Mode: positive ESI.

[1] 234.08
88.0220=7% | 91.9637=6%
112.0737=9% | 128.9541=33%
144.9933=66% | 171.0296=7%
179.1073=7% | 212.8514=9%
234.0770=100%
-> No annotation. Eluted at 37.1 min.

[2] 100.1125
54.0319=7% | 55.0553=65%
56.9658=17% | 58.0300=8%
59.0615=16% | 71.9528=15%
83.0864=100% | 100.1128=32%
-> Small ions: 83.0864 C6H11+. Eluted at 34.8 min.

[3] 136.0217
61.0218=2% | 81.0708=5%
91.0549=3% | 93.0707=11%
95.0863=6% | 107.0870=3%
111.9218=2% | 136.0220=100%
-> Unassigned. Eluted at 39.4 min.

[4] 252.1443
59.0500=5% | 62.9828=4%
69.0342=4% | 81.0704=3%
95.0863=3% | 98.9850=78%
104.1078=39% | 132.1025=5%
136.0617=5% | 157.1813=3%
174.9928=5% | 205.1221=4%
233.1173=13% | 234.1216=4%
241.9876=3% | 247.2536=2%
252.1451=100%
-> Small ions: 132.1025 C6H14NO2+, 104.1078 C5H14NO+, 59.0500 C3H7O+. Eluted at 40.5 min.

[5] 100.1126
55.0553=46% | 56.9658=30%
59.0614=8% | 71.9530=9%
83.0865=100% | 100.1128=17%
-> Small ions: 83.0865 C6H11+. Eluted at 35.6 min.

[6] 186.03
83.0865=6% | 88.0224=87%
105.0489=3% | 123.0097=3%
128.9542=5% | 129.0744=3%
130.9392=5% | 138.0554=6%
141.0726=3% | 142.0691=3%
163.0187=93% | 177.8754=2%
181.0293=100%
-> Not annotated. Eluted at 27.8 min.

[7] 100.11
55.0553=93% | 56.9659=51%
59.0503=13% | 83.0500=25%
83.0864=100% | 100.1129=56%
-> Unassigned. Eluted at 40.2 min.

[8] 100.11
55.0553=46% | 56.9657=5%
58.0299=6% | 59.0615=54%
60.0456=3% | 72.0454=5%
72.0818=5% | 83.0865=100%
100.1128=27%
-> No confident match or formula. Eluted at 27.9 min.

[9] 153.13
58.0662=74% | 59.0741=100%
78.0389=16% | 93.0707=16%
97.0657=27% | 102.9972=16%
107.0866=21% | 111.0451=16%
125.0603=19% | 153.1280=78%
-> Small ions: 107.0866 C8H11+, 97.0657 C6H9O+, 93.0707 C7H9+. Eluted at 40.1 min.

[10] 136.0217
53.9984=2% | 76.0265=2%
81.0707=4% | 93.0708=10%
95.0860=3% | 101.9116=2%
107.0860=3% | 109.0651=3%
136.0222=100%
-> No confident match or formula. Eluted at 38.2 min.

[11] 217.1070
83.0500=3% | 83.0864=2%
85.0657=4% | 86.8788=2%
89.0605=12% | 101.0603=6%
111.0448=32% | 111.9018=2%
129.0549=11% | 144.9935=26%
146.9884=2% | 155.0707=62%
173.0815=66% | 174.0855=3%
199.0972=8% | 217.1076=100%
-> Small ions: 155.0707 C8H11O3+, 129.0549 C6H9O3+, 111.0448 C6H7O2+, 101.0603 C5H9O2+, 89.0605 C4H9O2+, 85.0657 C5H9O+. Eluted at 40.4 min.

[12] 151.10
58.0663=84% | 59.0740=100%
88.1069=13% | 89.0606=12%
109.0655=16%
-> Small ions: 109.0655 C7H9O+. Eluted at 27.6 min.

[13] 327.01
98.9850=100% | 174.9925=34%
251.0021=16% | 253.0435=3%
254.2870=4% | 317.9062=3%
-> No confident match or formula. Eluted at 37.3 min.

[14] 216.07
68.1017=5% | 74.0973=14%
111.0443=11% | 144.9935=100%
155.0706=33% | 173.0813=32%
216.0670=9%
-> Small ions: 155.0706 C8H11O3+, 111.0443 C6H7O2+, 74.0973 C4H12N+. Eluted at 33.8 min.

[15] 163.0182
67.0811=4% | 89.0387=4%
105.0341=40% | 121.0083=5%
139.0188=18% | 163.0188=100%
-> Small ions: 89.0387 C7H5+. Eluted at 34.4 min.

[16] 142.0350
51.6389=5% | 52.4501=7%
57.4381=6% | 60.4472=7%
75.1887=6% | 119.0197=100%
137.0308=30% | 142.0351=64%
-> Probably not a sample metabolite as such: magnesium adduct ion, MgC4H8NO3+. A better scan would help confirm this. Eluted at 36.0 min.

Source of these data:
Species: Rhodospirillales_bacterium
Acquired on: Q Exactive
Study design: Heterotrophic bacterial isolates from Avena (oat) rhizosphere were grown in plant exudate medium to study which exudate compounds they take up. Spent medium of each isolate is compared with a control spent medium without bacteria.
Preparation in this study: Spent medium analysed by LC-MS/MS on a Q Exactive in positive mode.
Method: Q Exactive, positive mode, LC-MS/MS
Treatment: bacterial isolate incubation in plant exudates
Strain: URHD0017
Material: spent medium
Dataset: Avena isolates exudates uptake
Repository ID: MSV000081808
